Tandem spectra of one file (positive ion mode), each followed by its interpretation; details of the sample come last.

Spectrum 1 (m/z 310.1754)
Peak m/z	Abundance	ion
84.0445	13	C4H6NO+
91.0542	7	C7H7+
129.0658	15	C5H9N2O2+ loss of C10H15NO2
130.0499	100	C5H8NO3+ loss of C10H16N2O
136.0757	14	C8H10NO+ loss of C7H14N2O3
147.0763	12	C5H11N2O3+ loss of C10H13NO
248.0914	7
265.1179	16	C13H17N2O4+ loss of C2H7N
What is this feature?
Ion formula probably C15H24N3O4+. Class: Carboxylic acids and derivatives. It comes off at 1.4 min.

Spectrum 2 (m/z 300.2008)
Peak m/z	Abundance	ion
85.0285	6	C4H5O2+
89.0597	100	C4H9O2+ (*CCOCCO)
133.0859	57	C6H13O3+ (*CCOCCOCCO)
139.0754	9	C8H11O2+ loss of C4H19NO5
177.1123	15
283.1747	36	C12H27O7+ loss of NH3
Best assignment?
Likely Hexaethylene glycol, OCCOCCOCCOCCOCCOCCO (C12H26O7, [M+NH4]+). Class: Organooxygen compounds. It comes off at 1.4 min.
Structure candidates for C12H26O7 [M+NH4]+, most likely first: Hexaethylene glycol, OCCOCCOCCOCCOCCOCCO 0.76 | something else 0.24

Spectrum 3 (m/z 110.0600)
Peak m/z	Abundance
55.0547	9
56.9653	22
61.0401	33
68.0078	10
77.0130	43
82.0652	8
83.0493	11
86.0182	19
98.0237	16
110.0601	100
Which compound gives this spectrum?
Ion formula probably C6H8NO+. Much of the strong signal is not assigned to this ion. It comes off at 1.4 min.

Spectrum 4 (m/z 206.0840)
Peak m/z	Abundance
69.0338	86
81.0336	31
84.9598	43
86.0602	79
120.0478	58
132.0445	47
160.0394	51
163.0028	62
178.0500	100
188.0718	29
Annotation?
C8H16NO3S+; most likely C8H15NO3S as [M+H]+. No structure assigned. Much of the strong signal is not assigned to this ion. It comes off at 1.4 min.

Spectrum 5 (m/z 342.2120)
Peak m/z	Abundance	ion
59.0496	13	C3H7O+
73.0651	100	C4H9O+
87.0440	14	C4H7O2+
89.0597	47	C4H9O2+
103.0391	82	C4H7O3+
131.0705	19	C6H11O3+
133.0861	31	C6H13O3+
141.0184	13	C6H5O4+
149.1174	50	C7H17O3+ loss of C7H15NO5
297.1539	53	C12H25O8+ loss of C2H7N
Identity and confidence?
C14H32NO8+; most likely C14H28O8 as [M+NH4]+. No structure assigned. This scan alone may not settle the call. It comes off at 1.4 min.

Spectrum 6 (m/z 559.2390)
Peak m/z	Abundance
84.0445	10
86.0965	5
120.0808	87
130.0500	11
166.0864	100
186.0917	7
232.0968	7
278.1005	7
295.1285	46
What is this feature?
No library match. Formula: undetermined. Small ions: 130.0500 C5H8NO3+, 120.0808 C8H10N+, 86.0965 C5H12N+, 84.0445 C4H6NO+. It comes off at 1.4 min.

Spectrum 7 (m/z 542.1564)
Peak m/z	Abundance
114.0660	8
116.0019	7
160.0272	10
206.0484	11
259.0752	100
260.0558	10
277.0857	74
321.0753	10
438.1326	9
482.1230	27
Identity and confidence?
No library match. Candidate ion formulas, none certain: C24H29N3NaO8S+ (100% of fragment height). Small ions: 114.0660 C4H8N3O+. It comes off at 1.5 min.

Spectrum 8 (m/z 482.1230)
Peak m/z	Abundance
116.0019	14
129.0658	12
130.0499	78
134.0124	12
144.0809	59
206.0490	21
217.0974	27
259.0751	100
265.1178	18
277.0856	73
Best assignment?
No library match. Formula: undetermined. Small ions: 144.0809 C10H10N+, 130.0499 C5H8NO3+, 129.0658 C5H9N2O2+. It comes off at 1.5 min.

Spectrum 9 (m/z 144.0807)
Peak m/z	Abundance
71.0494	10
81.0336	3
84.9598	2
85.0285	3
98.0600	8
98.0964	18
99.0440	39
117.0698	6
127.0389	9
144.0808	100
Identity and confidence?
Ion formula probably C10H10N+. This scan alone may not settle the call. It comes off at 1.5 min.

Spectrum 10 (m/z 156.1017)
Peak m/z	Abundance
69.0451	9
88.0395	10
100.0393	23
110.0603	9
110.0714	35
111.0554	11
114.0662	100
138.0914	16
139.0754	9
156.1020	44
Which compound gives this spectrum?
Composition C8H14NO2+; not identified further. It comes off at 1.5 min.

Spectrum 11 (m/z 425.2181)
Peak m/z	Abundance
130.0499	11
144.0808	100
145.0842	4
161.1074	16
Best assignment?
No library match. Candidate ion formulas, none certain: C23H29N4O4+ (100% of fragment height). If right, neutral C23H28N4O4, [M+H]+. Under C23H29N4O4+: fragments: 161.1074 C10H13N2+, 144.0808 C10H10N+, 130.0499 C5H8NO3+. It comes off at 1.5 min.

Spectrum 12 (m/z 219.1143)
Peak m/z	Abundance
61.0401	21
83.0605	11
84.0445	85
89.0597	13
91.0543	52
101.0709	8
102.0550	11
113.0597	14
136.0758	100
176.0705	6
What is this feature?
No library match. Formula: undetermined. Small ions: 136.0758 C8H10NO+, 113.0597 C6H9O2+, 102.0550 C4H8NO2+, 101.0709 C4H9N2O+, 91.0543 C7H7+, 89.0597 C4H9O2+, 84.0445 C4H6NO+, 83.0605 C4H7N2+. It comes off at 1.5 min.

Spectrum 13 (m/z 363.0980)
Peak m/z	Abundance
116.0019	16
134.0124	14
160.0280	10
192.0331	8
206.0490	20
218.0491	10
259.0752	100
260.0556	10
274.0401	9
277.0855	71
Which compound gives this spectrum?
Probably not a sample metabolite as such: calcium adduct ion, CaC14H19N4O5+. It comes off at 1.5 min.

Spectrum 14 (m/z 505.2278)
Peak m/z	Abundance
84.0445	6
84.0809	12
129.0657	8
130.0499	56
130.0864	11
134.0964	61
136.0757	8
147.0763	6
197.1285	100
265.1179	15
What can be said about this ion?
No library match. Formula: undetermined. Small ions: 147.0763 C5H11N2O3+, 136.0757 C8H10NO+, 134.0964 C9H12N+, 130.0864 C6H12NO2+, 130.0499 C5H8NO3+, 129.0657 C5H9N2O2+, 84.0809 C5H10N+, 84.0445 C4H6NO+. It comes off at 1.5 min.

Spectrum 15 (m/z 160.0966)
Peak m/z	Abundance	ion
55.0547	17	C4H7+ loss of C3H7NO3
57.0703	30	C4H9+ loss of C3H5NO3
72.0810	20	C4H10N+ loss of C3H4O3
76.0395	28	C2H6NO2+ loss of C5H8O
85.0649	17	C5H9O+ loss of C2H5NO2
100.0757	36	C5H10NO+ loss of C2H4O2
132.9694	15
142.0862	23	C7H12NO2+ loss of H2O
144.0808	100
160.0970	18	C7H14NO3+ precursor
What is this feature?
C7H14NO3+; most likely C7H13NO3 as [M+H]+. No structure assigned. It comes off at 1.5 min.

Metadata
Species: Homo sapiens
MS platform: Q Exactive
Method: C18 RP-UHPLC, positive mode, Q Exactive
Material: urine
Clinical group: no diabetes, overweight
Data set: IIN - Seed Urine Data
